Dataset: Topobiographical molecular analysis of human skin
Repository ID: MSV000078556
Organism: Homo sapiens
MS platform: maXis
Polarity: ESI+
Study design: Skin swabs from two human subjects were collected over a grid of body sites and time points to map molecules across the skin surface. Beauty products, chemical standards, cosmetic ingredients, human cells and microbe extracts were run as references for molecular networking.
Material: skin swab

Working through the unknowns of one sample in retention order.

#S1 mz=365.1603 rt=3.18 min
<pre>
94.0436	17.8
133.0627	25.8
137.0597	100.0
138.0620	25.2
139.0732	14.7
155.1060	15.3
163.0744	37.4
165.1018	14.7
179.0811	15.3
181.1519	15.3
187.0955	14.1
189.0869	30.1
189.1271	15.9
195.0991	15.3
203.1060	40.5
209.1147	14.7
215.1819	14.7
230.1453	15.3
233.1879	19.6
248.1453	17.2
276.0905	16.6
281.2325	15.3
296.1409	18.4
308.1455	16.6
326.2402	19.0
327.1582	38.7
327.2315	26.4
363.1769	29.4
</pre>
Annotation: Best ion formula, uncertain: C19H25O7+.

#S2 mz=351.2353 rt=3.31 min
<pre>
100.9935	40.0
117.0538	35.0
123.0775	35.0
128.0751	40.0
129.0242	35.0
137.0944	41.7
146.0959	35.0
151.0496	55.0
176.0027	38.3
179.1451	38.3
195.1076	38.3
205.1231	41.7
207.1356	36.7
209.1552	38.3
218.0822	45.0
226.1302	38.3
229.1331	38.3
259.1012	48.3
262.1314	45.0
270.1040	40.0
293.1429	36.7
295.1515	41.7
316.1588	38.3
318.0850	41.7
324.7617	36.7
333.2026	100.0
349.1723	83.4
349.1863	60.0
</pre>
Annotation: Best ion formula, uncertain: C17H35O7+. The call may need more than this one scan.

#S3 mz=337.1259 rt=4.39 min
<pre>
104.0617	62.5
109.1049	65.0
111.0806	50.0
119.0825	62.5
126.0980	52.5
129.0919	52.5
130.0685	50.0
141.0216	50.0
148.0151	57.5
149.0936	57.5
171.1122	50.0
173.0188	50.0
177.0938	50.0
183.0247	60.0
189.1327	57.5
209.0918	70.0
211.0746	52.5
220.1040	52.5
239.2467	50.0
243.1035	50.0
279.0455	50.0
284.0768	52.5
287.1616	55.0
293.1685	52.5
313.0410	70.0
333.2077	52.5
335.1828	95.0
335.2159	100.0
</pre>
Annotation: Best ion formula, uncertain: C15H22NaO7+. The call may need more than this one scan.

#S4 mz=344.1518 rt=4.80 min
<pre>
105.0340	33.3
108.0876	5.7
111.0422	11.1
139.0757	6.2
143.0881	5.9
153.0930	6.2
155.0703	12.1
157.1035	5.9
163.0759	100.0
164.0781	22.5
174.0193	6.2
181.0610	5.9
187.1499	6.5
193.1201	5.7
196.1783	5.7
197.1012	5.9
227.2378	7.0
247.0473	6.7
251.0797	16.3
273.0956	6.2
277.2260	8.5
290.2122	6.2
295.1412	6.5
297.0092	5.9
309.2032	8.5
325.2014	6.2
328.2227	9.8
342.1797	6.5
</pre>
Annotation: Best ion formula, uncertain: C19H22NO5+. Estimated probability 0.60.
Peaks: 193.1201: C12H17O2+; 163.0759: C10H11O2+; 155.0703: C8H11O3+; 139.0757: C8H11O2+; 111.0422: C6H7O2+; 105.0340: C7H5O+

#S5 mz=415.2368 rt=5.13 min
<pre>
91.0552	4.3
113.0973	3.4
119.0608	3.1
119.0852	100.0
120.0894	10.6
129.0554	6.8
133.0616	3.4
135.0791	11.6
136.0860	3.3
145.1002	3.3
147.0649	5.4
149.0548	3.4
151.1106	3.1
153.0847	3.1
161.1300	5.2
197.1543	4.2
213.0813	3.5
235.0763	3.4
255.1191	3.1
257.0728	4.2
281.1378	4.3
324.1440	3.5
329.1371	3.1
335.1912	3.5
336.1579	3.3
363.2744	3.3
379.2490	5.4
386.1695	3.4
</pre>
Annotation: Best ion formula, uncertain: C27H31N2O2+. A better scan would help confirm this. Estimated probability 0.73.
Peaks: 197.1543: C12H21O2+; 161.1300: C12H17+; 135.0791: C9H11O+; 119.0852: C9H11+; 91.0552: C7H7+

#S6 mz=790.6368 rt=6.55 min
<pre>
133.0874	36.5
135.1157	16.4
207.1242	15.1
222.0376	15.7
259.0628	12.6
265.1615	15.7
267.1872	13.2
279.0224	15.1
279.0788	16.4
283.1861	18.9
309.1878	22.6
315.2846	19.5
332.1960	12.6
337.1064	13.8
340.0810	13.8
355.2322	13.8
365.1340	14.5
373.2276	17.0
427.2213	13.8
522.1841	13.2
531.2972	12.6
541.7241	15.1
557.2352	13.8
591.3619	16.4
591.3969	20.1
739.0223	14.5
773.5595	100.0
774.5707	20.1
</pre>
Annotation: Best ion formula, uncertain: C44H89NO8P+. A better scan would help confirm this.

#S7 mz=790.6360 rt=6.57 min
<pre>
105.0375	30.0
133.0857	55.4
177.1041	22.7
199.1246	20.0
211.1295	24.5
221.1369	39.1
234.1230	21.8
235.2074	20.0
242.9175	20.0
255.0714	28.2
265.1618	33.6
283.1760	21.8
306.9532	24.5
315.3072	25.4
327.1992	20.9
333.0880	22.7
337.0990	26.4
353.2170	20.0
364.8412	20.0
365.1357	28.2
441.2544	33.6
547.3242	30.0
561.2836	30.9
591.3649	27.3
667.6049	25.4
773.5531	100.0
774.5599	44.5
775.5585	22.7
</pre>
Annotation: Best ion formula, uncertain: C44H89NO8P+. A better scan would help confirm this.

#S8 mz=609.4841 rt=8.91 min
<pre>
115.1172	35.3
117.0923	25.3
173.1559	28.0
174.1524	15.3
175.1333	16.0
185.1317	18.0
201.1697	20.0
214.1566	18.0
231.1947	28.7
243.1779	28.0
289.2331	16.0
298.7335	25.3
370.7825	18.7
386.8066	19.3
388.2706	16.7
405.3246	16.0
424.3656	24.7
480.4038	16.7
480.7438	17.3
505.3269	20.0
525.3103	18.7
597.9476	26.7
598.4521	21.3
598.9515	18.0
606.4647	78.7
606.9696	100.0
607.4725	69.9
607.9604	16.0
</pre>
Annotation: Best ion formula, uncertain: C35H65N2O6+. Another ion of the same compound would help confirm this.
